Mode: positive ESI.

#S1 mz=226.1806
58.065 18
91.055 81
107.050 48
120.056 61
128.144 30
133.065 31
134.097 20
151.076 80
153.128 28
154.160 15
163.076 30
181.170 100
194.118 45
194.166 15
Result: The ion is C13H24NO2+. A better scan would help confirm this. tR 13.0 min.

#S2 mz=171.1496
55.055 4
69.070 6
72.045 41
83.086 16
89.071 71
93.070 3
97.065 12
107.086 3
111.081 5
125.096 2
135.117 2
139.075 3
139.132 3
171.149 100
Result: Tentatively 3-Cyclohexyl-1,1-dimethylurea, CN(C)C(=O)NC1CCCCC1 (C9H18N2O, [M+H]+). (p = 0.63). tR 13.0 min.
Peaks: 55.055: C4H7+; 69.070: C5H9+; 72.045: C3H6NO+ (loss of C6H13N); 83.086: C6H11+ (loss of C3H8N2O); 89.071: C3H9N2O+ (loss of C6H10); 93.070: C7H9+ (loss of C2H10N2O); 97.065: C6H9O+ (loss of C3H10N2); 107.086: C8H11+ (loss of CH8N2O); 111.081: C7H11O+ (loss of C2H8N2); 171.149: precursor
Possible structures for C9H18N2O [M+H]+ (probability): 3-Cyclohexyl-1,1-dimethylurea, CN(C)C(=O)NC1CCCCC1: 63%; other: 37%

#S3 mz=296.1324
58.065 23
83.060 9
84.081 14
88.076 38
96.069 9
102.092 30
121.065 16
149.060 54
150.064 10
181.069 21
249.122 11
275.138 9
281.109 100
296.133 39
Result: Ion C15H22NO3S+, likely [M+H]+ of C15H21NO3S; structure open. (p = 0.78). tR 13.0 min.
Peaks: 58.065: C3H8N+; 84.081: C5H10N+; 88.076: C4H10NO+; 102.092: C5H12NO+; 121.065: C8H9O+; 149.060: C9H9O2+; 181.069: C10H13OS+; 281.109: C14H19NO3S+•; 296.133: precursor
Possible structures for C15H21NO3S [M+H]+ (probability): CS(=O)c1ccc(C(=O)C(C)(C)N2CCOCC2)cc1 (in silico): 12%; other: 88%

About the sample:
MS platform: Q Exactive
Study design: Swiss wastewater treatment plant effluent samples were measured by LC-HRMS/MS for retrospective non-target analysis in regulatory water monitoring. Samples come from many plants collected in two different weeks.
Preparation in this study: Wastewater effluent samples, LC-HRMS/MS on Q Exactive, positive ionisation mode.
Method: positive mode LC-MS/MS Q Exactive
Material: wastewater effluent
Data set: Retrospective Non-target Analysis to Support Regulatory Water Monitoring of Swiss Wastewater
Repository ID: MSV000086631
